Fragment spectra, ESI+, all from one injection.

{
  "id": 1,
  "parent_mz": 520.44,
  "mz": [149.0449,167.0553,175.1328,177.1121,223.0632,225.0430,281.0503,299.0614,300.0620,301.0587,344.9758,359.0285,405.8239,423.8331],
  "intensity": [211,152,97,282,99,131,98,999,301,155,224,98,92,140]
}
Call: Reads as siloxane background ion. (p = 0.95). It comes off at 83.7 min.

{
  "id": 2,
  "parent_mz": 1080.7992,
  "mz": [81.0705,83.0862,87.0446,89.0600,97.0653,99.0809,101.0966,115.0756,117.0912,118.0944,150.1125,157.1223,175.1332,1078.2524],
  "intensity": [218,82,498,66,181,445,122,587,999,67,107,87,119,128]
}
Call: Low-mass fragments fit 150.1125 C6H16NO3+, 117.0912 C6H13O2+, 115.0756 C6H11O2+, 101.0966 C6H13O+, 99.0809 C6H11O+, 97.0653 C6H9O+, 89.0600 C4H9O2+, 87.0446 C4H7O2+, 83.0862 C6H11+, 81.0705 C6H9+. It comes off at 83.7 min.

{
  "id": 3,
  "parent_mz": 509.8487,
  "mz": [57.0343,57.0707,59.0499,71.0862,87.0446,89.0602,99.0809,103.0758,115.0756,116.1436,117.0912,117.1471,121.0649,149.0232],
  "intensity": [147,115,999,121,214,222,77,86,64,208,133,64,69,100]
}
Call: Low-mass fragments fit 121.0649 C8H9O+, 117.0912 C6H13O2+, 116.1436 C7H18N+, 115.0756 C6H11O2+, 103.0758 C5H11O2+, 99.0809 C6H11O+, 89.0602 C4H9O2+, 87.0446 C4H7O2+, 71.0862 C5H11+, 59.0499 C3H7O+, 57.0707 C4H9+, 57.0343 C3H5O+. It comes off at 83.7 min.

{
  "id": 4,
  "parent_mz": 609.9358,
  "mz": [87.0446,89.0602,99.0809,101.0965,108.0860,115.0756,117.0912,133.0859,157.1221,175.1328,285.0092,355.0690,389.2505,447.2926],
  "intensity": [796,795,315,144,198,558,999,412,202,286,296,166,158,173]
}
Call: Low-mass fragments fit 117.0912 C6H13O2+, 115.0756 C6H11O2+, 101.0965 C6H13O+, 99.0809 C6H11O+, 89.0602 C4H9O2+, 87.0446 C4H7O2+. It comes off at 83.7 min.

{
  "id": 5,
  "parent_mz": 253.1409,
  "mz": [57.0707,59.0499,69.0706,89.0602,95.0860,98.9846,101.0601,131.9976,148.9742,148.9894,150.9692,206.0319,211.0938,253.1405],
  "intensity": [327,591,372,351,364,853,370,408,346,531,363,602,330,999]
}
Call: Low-mass fragments fit 101.0601 C5H9O2+, 95.0860 C7H11+, 89.0602 C4H9O2+, 69.0706 C5H9+, 59.0499 C3H7O+, 57.0707 C4H9+. It comes off at 83.7 min.

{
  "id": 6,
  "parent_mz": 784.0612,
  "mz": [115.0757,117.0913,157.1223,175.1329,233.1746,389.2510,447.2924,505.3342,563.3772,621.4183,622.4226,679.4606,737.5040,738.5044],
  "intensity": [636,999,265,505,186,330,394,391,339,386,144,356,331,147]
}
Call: Low-mass fragments fit 117.0913 C6H13O2+, 115.0757 C6H11O2+. It comes off at 83.7 min.

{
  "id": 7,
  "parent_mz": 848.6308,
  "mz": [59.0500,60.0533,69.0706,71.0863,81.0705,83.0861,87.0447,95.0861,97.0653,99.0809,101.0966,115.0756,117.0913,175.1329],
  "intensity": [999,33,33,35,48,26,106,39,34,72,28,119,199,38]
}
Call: Low-mass fragments fit 117.0913 C6H13O2+, 115.0756 C6H11O2+, 99.0809 C6H11O+, 87.0447 C4H7O2+, 59.0500 C3H7O+. It comes off at 83.7 min.

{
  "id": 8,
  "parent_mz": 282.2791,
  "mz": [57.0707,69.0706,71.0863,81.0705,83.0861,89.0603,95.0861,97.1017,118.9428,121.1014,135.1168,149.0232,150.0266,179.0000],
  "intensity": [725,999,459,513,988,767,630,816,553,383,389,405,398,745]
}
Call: Low-mass fragments fit 97.1017 C7H13+, 95.0861 C7H11+, 83.0861 C6H11+, 81.0705 C6H9+, 71.0863 C5H11+, 69.0706 C5H9+, 57.0707 C4H9+. It comes off at 83.7 min.

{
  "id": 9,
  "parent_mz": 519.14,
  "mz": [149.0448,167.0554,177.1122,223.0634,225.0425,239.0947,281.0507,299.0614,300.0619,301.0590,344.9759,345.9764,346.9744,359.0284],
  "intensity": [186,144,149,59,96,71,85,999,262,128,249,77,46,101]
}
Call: Reads as siloxane background ion. (p = 0.95). It comes off at 83.7 min.

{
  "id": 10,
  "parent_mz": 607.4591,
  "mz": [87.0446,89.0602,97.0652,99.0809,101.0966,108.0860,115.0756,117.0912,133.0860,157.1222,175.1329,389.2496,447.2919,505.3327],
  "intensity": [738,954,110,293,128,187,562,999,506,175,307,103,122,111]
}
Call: Low-mass fragments fit 117.0912 C6H13O2+, 115.0756 C6H11O2+, 101.0966 C6H13O+, 99.0809 C6H11O+, 97.0652 C6H9O+, 89.0602 C4H9O2+, 87.0446 C4H7O2+. It comes off at 83.8 min.

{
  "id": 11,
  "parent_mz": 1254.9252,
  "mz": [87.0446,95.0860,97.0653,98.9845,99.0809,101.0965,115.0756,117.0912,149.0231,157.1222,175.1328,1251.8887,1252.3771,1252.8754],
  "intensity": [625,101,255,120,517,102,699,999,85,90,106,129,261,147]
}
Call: Low-mass fragments fit 117.0912 C6H13O2+, 115.0756 C6H11O2+, 101.0965 C6H13O+, 99.0809 C6H11O+, 97.0653 C6H9O+, 95.0860 C7H11+, 87.0446 C4H7O2+. It comes off at 83.8 min.

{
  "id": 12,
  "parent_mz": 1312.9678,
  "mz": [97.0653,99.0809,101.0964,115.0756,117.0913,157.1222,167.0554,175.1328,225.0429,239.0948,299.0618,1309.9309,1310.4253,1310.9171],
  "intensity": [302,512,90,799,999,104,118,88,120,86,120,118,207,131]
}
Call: Low-mass fragments fit 117.0913 C6H13O2+, 115.0756 C6H11O2+, 101.0964 C6H13O+, 99.0809 C6H11O+, 97.0653 C6H9O+. It comes off at 83.8 min.

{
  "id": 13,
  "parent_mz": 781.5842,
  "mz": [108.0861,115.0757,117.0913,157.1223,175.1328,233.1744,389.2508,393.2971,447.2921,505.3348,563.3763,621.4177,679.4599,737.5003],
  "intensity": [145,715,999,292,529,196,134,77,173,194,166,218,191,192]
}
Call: Low-mass fragments fit 117.0913 C6H13O2+, 115.0757 C6H11O2+. It comes off at 83.8 min.

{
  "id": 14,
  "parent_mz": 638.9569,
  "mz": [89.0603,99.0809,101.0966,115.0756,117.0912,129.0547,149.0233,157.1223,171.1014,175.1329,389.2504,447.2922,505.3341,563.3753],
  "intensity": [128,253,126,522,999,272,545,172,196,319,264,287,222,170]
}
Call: Low-mass fragments fit 117.0912 C6H13O2+, 115.0756 C6H11O2+, 101.0966 C6H13O+, 99.0809 C6H11O+, 89.0603 C4H9O2+. It comes off at 83.8 min.

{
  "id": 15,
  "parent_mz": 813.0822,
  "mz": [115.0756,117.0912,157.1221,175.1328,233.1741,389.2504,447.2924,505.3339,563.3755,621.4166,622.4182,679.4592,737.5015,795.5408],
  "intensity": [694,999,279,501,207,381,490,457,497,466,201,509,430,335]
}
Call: Low-mass fragments fit 117.0912 C6H13O2+, 115.0756 C6H11O2+. It comes off at 83.8 min.

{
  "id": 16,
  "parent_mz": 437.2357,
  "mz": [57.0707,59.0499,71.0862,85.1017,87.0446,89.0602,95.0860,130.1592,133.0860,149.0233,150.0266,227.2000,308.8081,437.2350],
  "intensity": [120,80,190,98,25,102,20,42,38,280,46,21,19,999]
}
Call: Low-mass fragments fit 130.1592 C8H20N+, 95.0860 C7H11+, 89.0602 C4H9O2+, 87.0446 C4H7O2+, 85.1017 C6H13+, 71.0862 C5H11+, 59.0499 C3H7O+, 57.0707 C4H9+. It comes off at 83.9 min.

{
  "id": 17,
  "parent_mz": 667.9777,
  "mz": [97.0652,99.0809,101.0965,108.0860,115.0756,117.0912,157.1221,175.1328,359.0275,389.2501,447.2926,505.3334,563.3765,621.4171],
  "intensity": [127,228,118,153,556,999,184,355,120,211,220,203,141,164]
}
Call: Low-mass fragments fit 117.0912 C6H13O2+, 115.0756 C6H11O2+, 101.0965 C6H13O+, 99.0809 C6H11O+, 97.0652 C6H9O+. It comes off at 83.9 min.

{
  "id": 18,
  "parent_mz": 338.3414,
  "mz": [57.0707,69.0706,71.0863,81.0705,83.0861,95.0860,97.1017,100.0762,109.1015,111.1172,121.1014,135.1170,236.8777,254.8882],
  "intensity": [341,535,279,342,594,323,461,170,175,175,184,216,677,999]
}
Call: Low-mass fragments fit 135.1170 C10H15+, 121.1014 C9H13+, 111.1172 C8H15+, 109.1015 C8H13+, 100.0762 C5H10NO+, 97.1017 C7H13+, 95.0860 C7H11+, 83.0861 C6H11+, 81.0705 C6H9+, 71.0863 C5H11+, 69.0706 C5H9+, 57.0707 C4H9+. It comes off at 83.9 min.

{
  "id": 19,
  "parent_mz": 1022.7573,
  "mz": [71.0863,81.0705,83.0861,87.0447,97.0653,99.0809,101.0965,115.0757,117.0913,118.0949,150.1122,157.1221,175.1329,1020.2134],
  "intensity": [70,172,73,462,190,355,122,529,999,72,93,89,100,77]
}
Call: Low-mass fragments fit 117.0913 C6H13O2+, 115.0757 C6H11O2+, 101.0965 C6H13O+, 99.0809 C6H11O+, 97.0653 C6H9O+, 87.0447 C4H7O2+, 83.0861 C6H11+, 81.0705 C6H9+, 71.0863 C5H11+. It comes off at 83.9 min.

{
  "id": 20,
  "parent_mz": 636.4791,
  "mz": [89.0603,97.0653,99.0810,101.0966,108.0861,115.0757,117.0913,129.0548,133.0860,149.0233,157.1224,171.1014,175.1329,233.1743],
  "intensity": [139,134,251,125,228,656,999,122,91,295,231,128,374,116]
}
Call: Low-mass fragments fit 129.0548 C6H9O3+, 117.0913 C6H13O2+, 115.0757 C6H11O2+, 101.0966 C6H13O+, 99.0810 C6H11O+, 97.0653 C6H9O+, 89.0603 C4H9O2+. It comes off at 84.0 min.

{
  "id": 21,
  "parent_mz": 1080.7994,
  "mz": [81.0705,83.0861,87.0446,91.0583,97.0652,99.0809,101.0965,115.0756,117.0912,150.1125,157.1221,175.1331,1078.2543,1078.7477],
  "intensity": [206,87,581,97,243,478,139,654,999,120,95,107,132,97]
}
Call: Low-mass fragments fit 150.1125 C6H16NO3+, 117.0912 C6H13O2+, 115.0756 C6H11O2+, 101.0965 C6H13O+, 99.0809 C6H11O+, 97.0652 C6H9O+, 87.0446 C4H7O2+, 83.0861 C6H11+, 81.0705 C6H9+. It comes off at 84.0 min.

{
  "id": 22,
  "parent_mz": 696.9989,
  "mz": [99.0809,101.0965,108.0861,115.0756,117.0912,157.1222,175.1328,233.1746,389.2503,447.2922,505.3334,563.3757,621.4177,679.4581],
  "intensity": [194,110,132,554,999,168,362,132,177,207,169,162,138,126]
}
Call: Low-mass fragments fit 117.0912 C6H13O2+, 115.0756 C6H11O2+, 101.0965 C6H13O+, 99.0809 C6H11O+. It comes off at 84.1 min.

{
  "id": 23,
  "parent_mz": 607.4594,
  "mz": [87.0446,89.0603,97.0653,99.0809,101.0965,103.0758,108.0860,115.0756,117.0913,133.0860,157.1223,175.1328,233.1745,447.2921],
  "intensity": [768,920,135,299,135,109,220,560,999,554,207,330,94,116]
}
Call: Low-mass fragments fit 117.0913 C6H13O2+, 115.0756 C6H11O2+, 103.0758 C5H11O2+, 101.0965 C6H13O+, 99.0809 C6H11O+, 97.0653 C6H9O+, 89.0603 C4H9O2+, 87.0446 C4H7O2+. It comes off at 84.1 min.

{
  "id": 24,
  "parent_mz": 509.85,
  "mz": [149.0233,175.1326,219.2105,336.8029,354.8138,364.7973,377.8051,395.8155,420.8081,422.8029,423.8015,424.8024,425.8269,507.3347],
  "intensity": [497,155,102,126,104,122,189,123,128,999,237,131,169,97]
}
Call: Reads as inorganic or metal-containing ion. (p = 0.80). It comes off at 84.2 min.

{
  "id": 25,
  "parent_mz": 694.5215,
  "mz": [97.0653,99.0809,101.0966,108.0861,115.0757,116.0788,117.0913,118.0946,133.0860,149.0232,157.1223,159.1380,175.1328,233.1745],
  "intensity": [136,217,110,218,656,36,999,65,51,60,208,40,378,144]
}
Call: Low-mass fragments fit 117.0913 C6H13O2+, 115.0757 C6H11O2+, 101.0966 C6H13O+, 99.0809 C6H11O+, 97.0653 C6H9O+. It comes off at 84.3 min.

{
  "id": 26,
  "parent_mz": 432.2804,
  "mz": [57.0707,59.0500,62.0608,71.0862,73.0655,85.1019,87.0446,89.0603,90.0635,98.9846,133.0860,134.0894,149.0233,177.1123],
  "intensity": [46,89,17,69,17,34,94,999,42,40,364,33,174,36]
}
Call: Low-mass fragments fit 89.0603 C4H9O2+, 87.0446 C4H7O2+, 71.0862 C5H11+, 59.0500 C3H7O+. It comes off at 84.3 min.

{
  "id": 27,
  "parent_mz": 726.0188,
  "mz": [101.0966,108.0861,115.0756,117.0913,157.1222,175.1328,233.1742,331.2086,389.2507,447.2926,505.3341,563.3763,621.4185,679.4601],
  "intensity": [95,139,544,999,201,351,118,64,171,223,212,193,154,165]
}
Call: Low-mass fragments fit 117.0913 C6H13O2+, 115.0756 C6H11O2+, 101.0966 C6H13O+. It comes off at 84.3 min.

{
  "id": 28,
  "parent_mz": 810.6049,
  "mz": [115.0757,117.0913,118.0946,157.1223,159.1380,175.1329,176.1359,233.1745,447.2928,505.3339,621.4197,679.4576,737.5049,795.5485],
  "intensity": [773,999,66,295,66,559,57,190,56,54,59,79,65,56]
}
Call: Low-mass fragments fit 117.0913 C6H13O2+, 115.0757 C6H11O2+. It comes off at 84.4 min.

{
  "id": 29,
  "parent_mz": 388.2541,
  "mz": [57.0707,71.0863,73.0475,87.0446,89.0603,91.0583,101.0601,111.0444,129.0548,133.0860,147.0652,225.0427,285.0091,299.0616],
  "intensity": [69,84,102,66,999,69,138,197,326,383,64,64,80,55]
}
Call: Low-mass fragments fit 129.0548 C6H9O3+, 111.0444 C6H7O2+, 101.0601 C5H9O2+, 89.0603 C4H9O2+, 87.0446 C4H7O2+, 71.0863 C5H11+, 57.0707 C4H9+. It comes off at 84.4 min.

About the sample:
Source: Theonella swinhoei
MS platform: Q Exactive
Preparation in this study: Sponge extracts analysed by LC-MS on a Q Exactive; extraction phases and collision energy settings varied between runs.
Project: Theonella swinhoei (white chemotype)
Accession: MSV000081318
